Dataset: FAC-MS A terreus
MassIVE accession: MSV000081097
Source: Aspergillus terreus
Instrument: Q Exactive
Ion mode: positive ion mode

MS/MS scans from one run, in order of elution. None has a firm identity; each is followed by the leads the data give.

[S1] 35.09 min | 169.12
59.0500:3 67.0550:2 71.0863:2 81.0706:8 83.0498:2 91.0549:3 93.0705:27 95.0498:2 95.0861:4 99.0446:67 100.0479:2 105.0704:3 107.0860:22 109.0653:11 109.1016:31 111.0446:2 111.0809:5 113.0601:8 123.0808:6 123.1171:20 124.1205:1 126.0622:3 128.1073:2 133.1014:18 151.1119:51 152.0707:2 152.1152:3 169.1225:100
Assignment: Fragments with one fitting formula: 123.0808 C8H11O+, 111.0809 C7H11O+, 109.0653 C7H9O+, 95.0861 C7H11+, 93.0705 C7H9+.

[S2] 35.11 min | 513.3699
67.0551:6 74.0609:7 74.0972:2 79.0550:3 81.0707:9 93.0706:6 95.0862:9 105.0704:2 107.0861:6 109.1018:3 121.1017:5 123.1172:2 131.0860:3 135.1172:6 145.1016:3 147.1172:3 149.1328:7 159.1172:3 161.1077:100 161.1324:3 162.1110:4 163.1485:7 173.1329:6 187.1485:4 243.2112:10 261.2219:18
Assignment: Fragments with one fitting formula: 173.1329 C13H17+, 163.1485 C12H19+, 161.1077 C10H13N2+, 149.1328 C11H17+, 135.1172 C10H15+, 121.1017 C9H13+, 107.0861 C8H11+.

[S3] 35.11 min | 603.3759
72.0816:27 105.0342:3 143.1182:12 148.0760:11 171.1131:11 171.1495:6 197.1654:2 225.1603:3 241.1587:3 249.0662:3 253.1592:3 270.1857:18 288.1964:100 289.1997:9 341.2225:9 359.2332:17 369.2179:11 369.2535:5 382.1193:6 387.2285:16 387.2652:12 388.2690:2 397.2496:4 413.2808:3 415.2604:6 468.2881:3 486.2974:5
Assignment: Fragments with one fitting formula: 171.1495 C9H19N2O+, 171.1131 C8H15N2O2+, 143.1182 C7H15N2O+.

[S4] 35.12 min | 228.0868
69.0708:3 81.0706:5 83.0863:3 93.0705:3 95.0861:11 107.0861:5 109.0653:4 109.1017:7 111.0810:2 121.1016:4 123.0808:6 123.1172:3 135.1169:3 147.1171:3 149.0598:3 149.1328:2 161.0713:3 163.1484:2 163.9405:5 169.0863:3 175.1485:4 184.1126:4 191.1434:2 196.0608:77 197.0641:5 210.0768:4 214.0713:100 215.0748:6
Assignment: Fragments with one fitting formula: 123.0808 C8H11O+, 95.0861 C7H11+.

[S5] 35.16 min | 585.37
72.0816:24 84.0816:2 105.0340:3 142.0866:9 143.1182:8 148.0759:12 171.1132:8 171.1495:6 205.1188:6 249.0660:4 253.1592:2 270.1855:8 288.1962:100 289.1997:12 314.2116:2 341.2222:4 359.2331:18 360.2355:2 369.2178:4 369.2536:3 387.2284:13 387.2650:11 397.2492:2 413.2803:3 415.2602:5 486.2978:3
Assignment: Fragments with one fitting formula: 171.1495 C9H19N2O+, 171.1132 C8H15N2O2+, 143.1182 C7H15N2O+, 142.0866 C7H12NO2+.

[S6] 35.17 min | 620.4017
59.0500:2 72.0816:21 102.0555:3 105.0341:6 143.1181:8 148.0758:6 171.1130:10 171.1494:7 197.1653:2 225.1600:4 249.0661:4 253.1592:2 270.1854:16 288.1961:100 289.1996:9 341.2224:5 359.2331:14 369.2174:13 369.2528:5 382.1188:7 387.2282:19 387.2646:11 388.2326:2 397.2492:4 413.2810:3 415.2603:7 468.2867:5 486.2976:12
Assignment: Fragments with one fitting formula: 171.1494 C9H19N2O+, 171.1130 C8H15N2O2+, 143.1181 C7H15N2O+.

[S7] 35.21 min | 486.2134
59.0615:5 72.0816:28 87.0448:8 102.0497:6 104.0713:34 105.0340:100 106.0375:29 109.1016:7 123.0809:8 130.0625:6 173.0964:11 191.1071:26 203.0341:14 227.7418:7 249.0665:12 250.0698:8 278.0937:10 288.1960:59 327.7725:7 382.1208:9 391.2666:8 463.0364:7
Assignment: Fragments with one fitting formula: 123.0809 C8H11O+, 109.1016 C8H13+.

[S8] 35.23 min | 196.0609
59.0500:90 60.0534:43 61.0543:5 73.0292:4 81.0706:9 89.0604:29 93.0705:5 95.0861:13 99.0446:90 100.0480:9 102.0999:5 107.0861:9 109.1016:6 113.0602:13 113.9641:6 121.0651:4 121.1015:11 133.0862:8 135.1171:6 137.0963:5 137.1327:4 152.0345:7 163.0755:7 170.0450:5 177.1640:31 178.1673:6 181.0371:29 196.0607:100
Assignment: Fragments with one fitting formula: 170.0450 C7H8NO4+, 133.0862 C6H13O3+, 113.0602 C6H9O2+, 99.0446 C5H7O2+, 93.0705 C7H9+.

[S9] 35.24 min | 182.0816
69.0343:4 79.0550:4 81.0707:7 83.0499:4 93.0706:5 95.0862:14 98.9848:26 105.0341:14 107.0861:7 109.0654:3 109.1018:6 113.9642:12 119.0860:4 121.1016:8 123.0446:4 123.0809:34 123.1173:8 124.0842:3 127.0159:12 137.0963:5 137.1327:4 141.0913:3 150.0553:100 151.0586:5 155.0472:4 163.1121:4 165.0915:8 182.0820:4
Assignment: Fragments with one fitting formula: 123.0809 C8H11O+, 107.0861 C8H11+, 95.0862 C7H11+.

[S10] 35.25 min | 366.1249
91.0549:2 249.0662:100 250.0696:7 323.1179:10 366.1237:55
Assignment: No annotation.

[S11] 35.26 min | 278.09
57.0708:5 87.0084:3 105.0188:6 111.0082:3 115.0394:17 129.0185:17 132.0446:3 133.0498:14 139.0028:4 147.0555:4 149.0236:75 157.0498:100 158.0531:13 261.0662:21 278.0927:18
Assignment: Fragments with one fitting formula: 157.0498 C7H9O4+, 133.0498 C5H9O4+, 129.0185 C5H5O4+, 115.0394 C5H7O3+, 105.0188 C3H5O4+.

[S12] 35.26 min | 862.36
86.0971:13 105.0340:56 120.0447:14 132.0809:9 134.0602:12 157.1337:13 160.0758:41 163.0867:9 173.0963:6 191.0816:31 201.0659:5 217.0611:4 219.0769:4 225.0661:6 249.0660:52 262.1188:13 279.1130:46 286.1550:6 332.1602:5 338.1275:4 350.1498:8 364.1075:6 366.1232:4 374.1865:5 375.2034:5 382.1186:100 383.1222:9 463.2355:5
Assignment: Fragments with one fitting formula: 163.0867 C9H11N2O+, 160.0758 C10H10NO+, 157.1337 C8H17N2O+, 132.0809 C9H10N+, 86.0971 C5H12N+.

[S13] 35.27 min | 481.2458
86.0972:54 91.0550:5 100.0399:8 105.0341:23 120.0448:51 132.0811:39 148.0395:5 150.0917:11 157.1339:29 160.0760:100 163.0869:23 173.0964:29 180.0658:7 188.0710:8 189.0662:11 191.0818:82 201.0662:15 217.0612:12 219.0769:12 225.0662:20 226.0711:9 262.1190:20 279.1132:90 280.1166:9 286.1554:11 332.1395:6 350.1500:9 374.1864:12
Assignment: Fragments with one fitting formula: 157.1339 C8H17N2O+, 150.0917 C9H12NO+, 132.0811 C9H10N+, 100.0399 C4H6NO2+.

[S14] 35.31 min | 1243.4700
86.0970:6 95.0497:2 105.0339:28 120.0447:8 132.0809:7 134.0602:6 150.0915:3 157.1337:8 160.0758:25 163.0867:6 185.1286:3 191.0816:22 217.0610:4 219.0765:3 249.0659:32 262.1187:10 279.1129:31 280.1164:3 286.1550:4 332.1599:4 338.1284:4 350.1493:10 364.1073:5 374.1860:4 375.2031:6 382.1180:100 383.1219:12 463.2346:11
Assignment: Fragments with one fitting formula: 163.0867 C9H11N2O+, 160.0758 C10H10NO+, 157.1337 C8H17N2O+, 132.0809 C9H10N+, 86.0970 C5H12N+.

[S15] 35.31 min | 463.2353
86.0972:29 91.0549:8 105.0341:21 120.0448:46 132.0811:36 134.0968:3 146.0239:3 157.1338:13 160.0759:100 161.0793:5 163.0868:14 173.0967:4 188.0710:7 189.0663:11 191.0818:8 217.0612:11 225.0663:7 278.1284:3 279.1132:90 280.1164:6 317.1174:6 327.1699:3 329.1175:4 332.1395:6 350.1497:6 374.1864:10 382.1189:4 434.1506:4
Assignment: Fragments with one fitting formula: 157.1338 C8H17N2O+, 132.0811 C9H10N+, 91.0549 C7H7+.

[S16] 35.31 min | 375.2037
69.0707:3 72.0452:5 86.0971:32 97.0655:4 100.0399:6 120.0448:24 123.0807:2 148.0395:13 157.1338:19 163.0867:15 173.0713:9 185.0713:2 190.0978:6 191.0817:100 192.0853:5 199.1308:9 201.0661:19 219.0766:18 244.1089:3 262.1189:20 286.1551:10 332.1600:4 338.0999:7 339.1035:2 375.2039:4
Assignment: Fragments with one fitting formula: 163.0867 C9H11N2O+, 157.1338 C8H17N2O+, 100.0399 C4H6NO2+.

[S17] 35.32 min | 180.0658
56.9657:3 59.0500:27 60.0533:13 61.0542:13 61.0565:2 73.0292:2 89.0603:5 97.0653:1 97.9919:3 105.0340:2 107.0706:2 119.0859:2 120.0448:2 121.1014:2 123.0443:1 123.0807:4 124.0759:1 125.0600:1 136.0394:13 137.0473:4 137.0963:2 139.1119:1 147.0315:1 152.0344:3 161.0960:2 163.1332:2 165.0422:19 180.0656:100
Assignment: Unassigned.

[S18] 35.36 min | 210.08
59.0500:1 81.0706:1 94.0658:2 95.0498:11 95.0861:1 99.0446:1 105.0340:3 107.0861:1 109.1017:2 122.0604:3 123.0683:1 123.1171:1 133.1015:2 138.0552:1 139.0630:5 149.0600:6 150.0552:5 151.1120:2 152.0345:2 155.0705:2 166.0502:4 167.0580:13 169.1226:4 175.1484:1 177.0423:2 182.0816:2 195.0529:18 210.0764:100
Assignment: Fragments with one fitting formula: 133.1015 C10H13+, 107.0861 C8H11+, 95.0861 C7H11+.

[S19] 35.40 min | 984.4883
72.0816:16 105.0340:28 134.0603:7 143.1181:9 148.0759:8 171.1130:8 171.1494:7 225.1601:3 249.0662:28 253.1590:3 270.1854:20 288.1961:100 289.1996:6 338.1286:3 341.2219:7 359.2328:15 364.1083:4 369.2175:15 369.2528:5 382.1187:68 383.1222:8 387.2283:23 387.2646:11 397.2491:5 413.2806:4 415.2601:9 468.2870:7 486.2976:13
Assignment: Fragments with one fitting formula: 171.1494 C9H19N2O+, 171.1130 C8H15N2O2+, 143.1181 C7H15N2O+.
